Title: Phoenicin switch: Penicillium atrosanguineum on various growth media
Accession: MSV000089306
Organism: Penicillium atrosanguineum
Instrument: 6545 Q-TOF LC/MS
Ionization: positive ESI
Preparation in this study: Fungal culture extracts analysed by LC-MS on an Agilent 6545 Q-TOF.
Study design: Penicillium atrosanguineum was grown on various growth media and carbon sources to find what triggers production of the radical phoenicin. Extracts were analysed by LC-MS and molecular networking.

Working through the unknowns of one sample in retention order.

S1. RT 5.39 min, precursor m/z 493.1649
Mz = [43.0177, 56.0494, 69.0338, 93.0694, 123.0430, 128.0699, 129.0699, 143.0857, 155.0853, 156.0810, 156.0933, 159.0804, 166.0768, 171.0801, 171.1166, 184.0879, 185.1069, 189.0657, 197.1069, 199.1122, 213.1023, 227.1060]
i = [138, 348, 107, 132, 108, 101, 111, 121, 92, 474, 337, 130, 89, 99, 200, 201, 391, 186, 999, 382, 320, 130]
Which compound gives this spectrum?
By mass alone: 171.1166 C13H15+, 156.0810 C11H10N+, 155.0853 C12H11+, 143.0857 C11H11+, 129.0699 C10H9+, 93.0694 C7H9+, 69.0338 C4H5O+, 56.0494 C3H6N+, 43.0177 C2H3O+. Ranked ion formulas (unconfirmed): C19H29N2O13+ (100% of fragment height). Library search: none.

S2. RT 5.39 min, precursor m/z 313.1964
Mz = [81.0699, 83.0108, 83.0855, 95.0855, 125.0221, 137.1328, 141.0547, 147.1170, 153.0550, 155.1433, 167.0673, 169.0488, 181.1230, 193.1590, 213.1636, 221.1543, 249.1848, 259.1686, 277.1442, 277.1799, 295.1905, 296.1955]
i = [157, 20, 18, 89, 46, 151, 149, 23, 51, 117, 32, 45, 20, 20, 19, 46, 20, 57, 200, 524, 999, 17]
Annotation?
By mass alone: 155.1433 C10H19O+, 137.1328 C10H17+, 95.0855 C7H11+, 81.0699 C6H9+. Formula: undetermined. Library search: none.

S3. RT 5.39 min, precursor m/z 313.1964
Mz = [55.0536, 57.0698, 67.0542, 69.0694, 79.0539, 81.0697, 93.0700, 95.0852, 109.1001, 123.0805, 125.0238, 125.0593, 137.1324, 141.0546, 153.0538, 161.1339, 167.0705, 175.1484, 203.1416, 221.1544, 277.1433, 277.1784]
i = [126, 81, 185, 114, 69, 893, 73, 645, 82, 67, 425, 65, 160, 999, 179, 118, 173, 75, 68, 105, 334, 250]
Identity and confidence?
By mass alone: 137.1324 C10H17+, 95.0852 C7H11+, 93.0700 C7H9+, 81.0697 C6H9+, 79.0539 C6H7+, 69.0694 C5H9+, 67.0542 C5H7+, 57.0698 C4H9+, 55.0536 C4H7+. Formula: undetermined. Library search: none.

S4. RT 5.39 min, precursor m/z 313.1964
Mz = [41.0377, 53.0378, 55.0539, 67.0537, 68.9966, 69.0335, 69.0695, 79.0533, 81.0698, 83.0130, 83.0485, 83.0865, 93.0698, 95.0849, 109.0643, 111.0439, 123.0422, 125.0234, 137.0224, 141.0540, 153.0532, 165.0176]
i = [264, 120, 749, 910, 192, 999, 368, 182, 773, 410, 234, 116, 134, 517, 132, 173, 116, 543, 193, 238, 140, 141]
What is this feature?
By mass alone: 95.0849 C7H11+, 93.0698 C7H9+, 83.0865 C6H11+, 83.0130 C4H3O2+, 81.0698 C6H9+, 69.0695 C5H9+, 67.0537 C5H7+, 55.0539 C4H7+, 53.0378 C4H5+, 41.0377 C3H5+. Formula: undetermined. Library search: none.

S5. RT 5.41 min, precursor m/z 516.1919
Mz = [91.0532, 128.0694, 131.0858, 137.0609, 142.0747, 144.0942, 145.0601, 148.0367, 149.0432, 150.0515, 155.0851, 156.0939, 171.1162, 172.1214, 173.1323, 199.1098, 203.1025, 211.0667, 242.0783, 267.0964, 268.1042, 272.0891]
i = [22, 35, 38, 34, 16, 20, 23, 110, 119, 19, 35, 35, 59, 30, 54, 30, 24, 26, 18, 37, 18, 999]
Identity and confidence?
By mass alone: 173.1323 C13H17+, 171.1162 C13H15+. Formula: undetermined. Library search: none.

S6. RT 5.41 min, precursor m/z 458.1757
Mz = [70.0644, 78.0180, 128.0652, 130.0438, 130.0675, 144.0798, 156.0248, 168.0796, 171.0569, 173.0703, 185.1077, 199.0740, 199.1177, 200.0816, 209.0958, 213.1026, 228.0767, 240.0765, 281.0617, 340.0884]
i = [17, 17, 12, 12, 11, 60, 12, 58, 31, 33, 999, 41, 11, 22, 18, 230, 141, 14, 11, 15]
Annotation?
By mass alone: 144.0798 C10H10N+. Ranked ion formulas (unconfirmed): C20H32N3O5S2+ (94% of fragment height). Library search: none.

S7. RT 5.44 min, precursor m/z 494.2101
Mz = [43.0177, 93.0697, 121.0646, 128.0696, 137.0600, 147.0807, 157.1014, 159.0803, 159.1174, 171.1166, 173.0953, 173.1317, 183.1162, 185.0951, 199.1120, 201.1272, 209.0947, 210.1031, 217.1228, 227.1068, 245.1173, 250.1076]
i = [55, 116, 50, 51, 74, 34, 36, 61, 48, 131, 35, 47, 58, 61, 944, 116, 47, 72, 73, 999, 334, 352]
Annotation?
By mass alone: 171.1166 C13H15+, 93.0697 C7H9+, 43.0177 C2H3O+. Formula: undetermined. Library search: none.

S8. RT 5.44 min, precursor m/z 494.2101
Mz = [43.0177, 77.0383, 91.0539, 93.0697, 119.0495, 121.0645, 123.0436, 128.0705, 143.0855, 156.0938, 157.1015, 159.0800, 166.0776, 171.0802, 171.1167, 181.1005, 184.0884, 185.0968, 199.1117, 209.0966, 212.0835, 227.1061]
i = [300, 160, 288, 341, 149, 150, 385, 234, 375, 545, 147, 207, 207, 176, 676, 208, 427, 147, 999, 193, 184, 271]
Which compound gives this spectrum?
By mass alone: 171.1167 C13H15+, 157.1015 C12H13+, 143.0855 C11H11+, 93.0697 C7H9+, 91.0539 C7H7+, 77.0383 C6H5+, 43.0177 C2H3O+. Formula: undetermined. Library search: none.

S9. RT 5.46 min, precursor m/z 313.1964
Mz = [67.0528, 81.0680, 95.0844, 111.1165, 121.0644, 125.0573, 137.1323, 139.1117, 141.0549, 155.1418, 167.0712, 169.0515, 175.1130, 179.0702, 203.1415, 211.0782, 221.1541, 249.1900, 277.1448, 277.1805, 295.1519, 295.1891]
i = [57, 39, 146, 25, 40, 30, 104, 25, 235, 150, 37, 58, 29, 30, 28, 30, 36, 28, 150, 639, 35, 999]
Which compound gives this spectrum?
By mass alone: 137.1323 C10H17+. Formula: undetermined. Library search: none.

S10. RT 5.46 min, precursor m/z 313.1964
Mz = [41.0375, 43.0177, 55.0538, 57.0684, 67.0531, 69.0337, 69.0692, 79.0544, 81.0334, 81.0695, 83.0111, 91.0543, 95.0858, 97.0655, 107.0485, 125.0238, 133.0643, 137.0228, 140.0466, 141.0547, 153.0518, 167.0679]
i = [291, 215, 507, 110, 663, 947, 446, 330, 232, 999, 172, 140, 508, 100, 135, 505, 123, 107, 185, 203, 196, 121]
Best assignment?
By mass alone: 97.0655 C6H9O+, 95.0858 C7H11+, 91.0543 C7H7+, 81.0695 C6H9+, 79.0544 C6H7+, 69.0692 C5H9+, 55.0538 C4H7+, 43.0177 C2H3O+, 41.0375 C3H5+. Formula: undetermined. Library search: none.

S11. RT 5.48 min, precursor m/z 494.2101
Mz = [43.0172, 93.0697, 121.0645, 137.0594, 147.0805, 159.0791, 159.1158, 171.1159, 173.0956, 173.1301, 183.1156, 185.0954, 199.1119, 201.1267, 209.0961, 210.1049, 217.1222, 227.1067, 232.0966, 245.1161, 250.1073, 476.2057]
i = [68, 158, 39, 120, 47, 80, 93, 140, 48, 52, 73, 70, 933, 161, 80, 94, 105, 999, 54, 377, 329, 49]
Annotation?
By mass alone: 93.0697 C7H9+, 43.0172 C2H3O+. Formula: undetermined. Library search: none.

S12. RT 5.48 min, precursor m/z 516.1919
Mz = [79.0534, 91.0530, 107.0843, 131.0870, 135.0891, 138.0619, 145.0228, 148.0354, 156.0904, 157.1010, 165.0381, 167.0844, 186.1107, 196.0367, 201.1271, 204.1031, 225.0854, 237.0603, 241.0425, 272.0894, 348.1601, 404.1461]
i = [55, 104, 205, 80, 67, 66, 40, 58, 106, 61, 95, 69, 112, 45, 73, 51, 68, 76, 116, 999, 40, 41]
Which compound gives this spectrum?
By mass alone: 157.1010 C12H13+, 79.0534 C6H7+. Formula: undetermined. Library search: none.

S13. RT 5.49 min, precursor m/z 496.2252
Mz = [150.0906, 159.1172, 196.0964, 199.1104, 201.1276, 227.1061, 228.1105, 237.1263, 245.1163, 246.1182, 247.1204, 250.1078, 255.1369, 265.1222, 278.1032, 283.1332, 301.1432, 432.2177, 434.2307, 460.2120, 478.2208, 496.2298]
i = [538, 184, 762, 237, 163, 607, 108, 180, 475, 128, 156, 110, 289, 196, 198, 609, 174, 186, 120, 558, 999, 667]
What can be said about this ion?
By mass alone: 159.1172 C12H15+. Formula: undetermined. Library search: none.

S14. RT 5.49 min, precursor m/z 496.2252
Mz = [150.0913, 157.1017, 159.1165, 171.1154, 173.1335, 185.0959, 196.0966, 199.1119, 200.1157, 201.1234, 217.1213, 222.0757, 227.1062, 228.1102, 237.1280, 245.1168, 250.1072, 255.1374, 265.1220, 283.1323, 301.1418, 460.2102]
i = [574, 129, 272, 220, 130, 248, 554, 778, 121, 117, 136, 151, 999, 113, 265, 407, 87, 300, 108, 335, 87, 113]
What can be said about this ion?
By mass alone: 159.1165 C12H15+, 157.1017 C12H13+. Ranked ion formulas (unconfirmed): C27H34N3O4S+ (93% of fragment height); C23H34N3O9+ (97% of fragment height). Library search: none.

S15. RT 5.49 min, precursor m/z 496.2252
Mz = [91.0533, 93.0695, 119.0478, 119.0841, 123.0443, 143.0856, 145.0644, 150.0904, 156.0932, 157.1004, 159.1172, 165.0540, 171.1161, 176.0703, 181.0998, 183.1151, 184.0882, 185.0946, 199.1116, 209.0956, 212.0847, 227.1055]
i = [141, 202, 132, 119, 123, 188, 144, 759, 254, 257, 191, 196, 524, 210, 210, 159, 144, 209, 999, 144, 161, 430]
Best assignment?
By mass alone: 171.1161 C13H15+, 159.1172 C12H15+, 157.1004 C12H13+, 143.0856 C11H11+, 123.0443 C7H7O2+, 93.0695 C7H9+. Formula: undetermined. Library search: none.

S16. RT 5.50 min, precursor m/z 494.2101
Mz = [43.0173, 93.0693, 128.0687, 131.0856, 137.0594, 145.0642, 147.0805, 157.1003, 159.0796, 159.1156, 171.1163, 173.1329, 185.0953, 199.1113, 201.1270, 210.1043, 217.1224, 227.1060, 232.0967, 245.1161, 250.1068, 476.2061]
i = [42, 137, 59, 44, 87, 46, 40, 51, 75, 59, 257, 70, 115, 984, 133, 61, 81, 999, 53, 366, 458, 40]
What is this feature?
By mass alone: 173.1329 C13H17+, 171.1163 C13H15+, 157.1003 C12H13+, 93.0693 C7H9+. Formula: undetermined. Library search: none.

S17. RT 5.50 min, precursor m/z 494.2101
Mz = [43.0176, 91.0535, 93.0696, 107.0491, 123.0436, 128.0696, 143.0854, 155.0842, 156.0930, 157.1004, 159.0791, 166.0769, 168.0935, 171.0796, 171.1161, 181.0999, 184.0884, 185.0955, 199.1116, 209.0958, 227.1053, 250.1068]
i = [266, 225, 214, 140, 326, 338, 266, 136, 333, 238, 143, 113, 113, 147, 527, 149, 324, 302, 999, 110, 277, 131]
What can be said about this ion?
By mass alone: 171.1161 C13H15+, 157.1004 C12H13+, 143.0854 C11H11+, 93.0696 C7H9+, 91.0535 C7H7+, 43.0176 C2H3O+. Formula: undetermined. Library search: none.

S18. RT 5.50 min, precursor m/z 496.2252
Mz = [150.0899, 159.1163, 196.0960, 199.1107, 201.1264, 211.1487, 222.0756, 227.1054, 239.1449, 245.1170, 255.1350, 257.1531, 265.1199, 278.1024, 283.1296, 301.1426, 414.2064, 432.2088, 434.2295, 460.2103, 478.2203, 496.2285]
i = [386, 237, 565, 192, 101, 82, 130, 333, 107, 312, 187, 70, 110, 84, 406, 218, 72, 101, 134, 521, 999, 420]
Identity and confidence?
Losses from the precursor: CH2O2 + H2O to 432.2088. By mass alone: 159.1163 C12H15+. Formula: undetermined. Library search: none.

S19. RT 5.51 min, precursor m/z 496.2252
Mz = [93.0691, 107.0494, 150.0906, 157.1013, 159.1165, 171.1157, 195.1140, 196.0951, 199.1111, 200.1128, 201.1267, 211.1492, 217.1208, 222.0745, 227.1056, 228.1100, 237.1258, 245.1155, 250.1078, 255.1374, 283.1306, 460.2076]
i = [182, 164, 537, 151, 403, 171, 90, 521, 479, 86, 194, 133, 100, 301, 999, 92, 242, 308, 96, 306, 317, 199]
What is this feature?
By mass alone: 159.1165 C12H15+, 157.1013 C12H13+, 107.0494 C7H7O+, 93.0691 C7H9+. Formula: undetermined. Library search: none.

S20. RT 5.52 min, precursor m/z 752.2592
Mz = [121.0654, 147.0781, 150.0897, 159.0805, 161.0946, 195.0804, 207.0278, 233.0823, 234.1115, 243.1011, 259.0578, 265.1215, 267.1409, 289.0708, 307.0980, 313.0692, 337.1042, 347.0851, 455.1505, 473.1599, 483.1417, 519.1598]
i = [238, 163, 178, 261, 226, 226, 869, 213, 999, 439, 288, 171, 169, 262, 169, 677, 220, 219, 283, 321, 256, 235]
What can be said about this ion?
By mass alone: 121.0654 C8H9O+. Formula: undetermined. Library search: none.

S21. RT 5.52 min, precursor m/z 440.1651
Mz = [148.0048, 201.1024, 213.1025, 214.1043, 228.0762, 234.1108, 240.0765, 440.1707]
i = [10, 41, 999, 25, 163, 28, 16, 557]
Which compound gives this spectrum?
Ranked ion formulas (unconfirmed): C19H26N3O9+ (95% of fragment height). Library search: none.

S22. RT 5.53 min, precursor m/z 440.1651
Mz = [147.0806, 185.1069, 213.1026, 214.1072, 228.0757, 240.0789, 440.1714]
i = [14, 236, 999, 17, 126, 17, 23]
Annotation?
Ranked ion formulas (unconfirmed): C19H26N3O9+ (100% of fragment height). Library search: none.
